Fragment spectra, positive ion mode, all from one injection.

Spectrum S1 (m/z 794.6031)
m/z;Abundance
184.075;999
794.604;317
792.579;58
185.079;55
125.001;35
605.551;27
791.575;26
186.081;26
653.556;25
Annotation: Best ion formula, uncertain: C46H85NO7P+. (p = 0.63). Observed at 12.6 min.

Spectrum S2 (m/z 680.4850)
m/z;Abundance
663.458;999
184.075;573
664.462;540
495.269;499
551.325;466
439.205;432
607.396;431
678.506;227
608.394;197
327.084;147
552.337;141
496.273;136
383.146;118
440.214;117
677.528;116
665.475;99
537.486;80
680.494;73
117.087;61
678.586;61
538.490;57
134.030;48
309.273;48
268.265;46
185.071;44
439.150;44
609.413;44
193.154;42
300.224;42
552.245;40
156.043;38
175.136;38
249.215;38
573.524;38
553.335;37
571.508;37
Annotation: Best ion formula, uncertain: C42H67NO4P+. (p = 0.83). Observed at 12.2 min.
Peaks: 184.075 C5H15NO4P+; 268.265 C17H34NO+; 383.146 C22H24O4P+; 439.205 C26H32O4P+; 495.269 C30H40O4P+ (loss of C12H27N); 607.396 C38H56O4P+ (loss of C4H11N); 608.394 C37H55NO4P+ (loss of C5H12); 609.413 C38H58O4P+ (loss of C4H9N); 663.458 C42H64O4P+ (loss of NH3)

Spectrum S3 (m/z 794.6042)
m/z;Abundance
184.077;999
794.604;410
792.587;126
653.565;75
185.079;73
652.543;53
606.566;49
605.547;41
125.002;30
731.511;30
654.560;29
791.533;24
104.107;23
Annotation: Likely formula C46H84NO7P ([M+H]+, ion C46H85NO7P+). (p = 0.83). Observed at 12.8 min.
Peaks: 184.077 C12H10NO+; 652.543 C39H75NO4P+ (loss of C7H10O3); 653.565 C40H78O4P+ (loss of C6H7NO3); 794.604 C46H85NO7P+ (precursor)

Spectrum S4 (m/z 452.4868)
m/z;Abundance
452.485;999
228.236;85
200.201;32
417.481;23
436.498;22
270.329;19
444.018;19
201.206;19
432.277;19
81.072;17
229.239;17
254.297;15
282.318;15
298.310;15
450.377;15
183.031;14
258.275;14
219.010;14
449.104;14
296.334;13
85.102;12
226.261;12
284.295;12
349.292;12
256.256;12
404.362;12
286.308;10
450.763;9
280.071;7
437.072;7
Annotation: Best ion formula, uncertain: C30H62NO+. This scan alone may not settle the call. Observed at 12.3 min.

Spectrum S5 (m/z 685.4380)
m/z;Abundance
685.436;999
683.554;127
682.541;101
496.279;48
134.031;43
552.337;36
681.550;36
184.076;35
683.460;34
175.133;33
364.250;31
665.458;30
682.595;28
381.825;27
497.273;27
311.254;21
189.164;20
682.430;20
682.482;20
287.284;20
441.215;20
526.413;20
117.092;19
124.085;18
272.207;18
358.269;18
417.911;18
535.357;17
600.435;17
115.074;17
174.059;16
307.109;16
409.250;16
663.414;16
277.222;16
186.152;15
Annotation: Best ion formula, uncertain: C42H63NaO4P+. Another ion of the same compound would help confirm this. Observed at 12.5 min.

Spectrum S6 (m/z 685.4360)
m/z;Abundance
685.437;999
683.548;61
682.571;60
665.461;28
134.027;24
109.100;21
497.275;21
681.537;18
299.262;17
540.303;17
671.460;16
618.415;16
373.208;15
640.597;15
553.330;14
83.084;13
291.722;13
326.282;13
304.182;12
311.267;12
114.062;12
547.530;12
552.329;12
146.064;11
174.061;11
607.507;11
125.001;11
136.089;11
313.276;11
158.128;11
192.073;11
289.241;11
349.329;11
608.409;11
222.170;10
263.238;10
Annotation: Best ion formula, uncertain: C42H63NaO4P+. Another ion of the same compound would help confirm this. Observed at 12.4 min.

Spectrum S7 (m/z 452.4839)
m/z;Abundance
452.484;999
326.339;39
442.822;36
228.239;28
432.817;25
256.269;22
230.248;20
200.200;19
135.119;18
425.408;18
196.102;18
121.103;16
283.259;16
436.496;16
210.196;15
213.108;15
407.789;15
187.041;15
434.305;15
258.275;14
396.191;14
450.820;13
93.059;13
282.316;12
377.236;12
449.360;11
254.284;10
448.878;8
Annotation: Best ion formula, uncertain: C30H62NO+. This scan alone may not settle the call. Observed at 12.4 min.

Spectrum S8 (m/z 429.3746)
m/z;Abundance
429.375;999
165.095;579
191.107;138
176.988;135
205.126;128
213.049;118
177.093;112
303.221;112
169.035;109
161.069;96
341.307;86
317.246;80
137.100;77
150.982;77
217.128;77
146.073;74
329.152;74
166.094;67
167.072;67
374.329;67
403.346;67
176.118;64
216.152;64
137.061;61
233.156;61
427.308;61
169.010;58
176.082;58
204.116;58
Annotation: Composition C29H49O2+; not identified further. Observed at 12.9 min.

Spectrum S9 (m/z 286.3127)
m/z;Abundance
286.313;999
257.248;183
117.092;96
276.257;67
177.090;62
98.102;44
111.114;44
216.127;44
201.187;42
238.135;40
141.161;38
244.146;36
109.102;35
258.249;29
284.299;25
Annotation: Best ion formula, uncertain: C18H40NO+. This scan alone may not settle the call. Observed at 12.2 min.

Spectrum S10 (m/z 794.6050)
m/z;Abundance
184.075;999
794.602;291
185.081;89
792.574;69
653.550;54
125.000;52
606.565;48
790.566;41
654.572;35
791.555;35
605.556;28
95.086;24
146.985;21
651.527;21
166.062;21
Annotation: Likely the lipid PC O-38:5 (C46H84NO7P, [M+H]+). (p = 0.81). Observed at 12.8 min.
Peaks: 125.000 C2H6O4P+; 185.081 C9H13O4+; 794.602 C46H85NO7P+ (precursor)

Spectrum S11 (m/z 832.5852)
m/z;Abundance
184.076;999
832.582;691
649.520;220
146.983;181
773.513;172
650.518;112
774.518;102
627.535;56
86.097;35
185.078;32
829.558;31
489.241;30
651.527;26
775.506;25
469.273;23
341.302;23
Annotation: Best ion formula, uncertain: C46H84NNaO8P+. Class: Glycerophospholipids. (p = 0.61). Observed at 12.9 min.
Peaks: 146.983 C2H5NaO4P+; 184.076 C12H10NO+; 773.513 C43H75NaO8P+ (loss of C3H9N); 832.582 C46H84NNaO8P+ (precursor)

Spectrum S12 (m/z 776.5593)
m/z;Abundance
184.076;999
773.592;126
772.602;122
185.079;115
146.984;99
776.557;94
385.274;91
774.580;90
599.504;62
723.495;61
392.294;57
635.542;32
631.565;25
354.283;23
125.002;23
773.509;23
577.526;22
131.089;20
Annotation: Likely formula C45H78NO7P ([M+H]+, ion C45H79NO7P+). Class: Glycerophospholipids. (p = 0.88). Observed at 12.7 min.
Peaks: 146.984 C4H4O4P+; 599.504 C39H67O4+ (loss of C6H12NO3P); 776.557 C45H79NO7P+ (precursor)

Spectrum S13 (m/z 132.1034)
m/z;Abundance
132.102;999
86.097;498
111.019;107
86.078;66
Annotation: Best ion formula, uncertain: C6H14NO2+. (p = 0.52). Observed at 12.7 min.
Possible structures for C6H13NO2 [M+H]+ (probability): 0.27 Isoleucine, CCC(C)C(N)C(=O)O; 0.73 other
Peaks: 86.097 C5H12N+ (loss of CH2O2); 132.102 C6H14NO2+ (precursor)

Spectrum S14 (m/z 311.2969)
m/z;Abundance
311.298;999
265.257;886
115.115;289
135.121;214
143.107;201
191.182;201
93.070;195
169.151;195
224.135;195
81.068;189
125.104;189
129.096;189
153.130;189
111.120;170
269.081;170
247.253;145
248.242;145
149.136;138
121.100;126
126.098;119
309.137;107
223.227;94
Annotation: Best ion formula, uncertain: C20H39O2+. Possibly formed in the source. Much of the strong signal is not assigned to this ion. Observed at 12.3 min.

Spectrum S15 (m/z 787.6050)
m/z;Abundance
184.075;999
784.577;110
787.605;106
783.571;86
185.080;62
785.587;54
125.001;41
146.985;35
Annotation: Composition C44H85NO8P+; not identified further. What was isolated is the M+1 isotope of that ion. (p = 0.95). Observed at 12.7 min.

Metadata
Organism or sample type: Mus musculus
MS platform: maXis
Study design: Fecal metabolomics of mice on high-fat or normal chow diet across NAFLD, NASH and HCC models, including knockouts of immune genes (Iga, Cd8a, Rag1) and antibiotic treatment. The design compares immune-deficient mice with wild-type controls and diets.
Time: 11 months
Method: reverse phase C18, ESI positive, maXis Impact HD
Genotype: Cd8a knockout
Health: NASH, HCC, CD8KO
Treatment: high-fat diet
Extract: ethanol-water (9:1)
Antibiotics: none
Material: feces
Strain: C57Bl/6
Data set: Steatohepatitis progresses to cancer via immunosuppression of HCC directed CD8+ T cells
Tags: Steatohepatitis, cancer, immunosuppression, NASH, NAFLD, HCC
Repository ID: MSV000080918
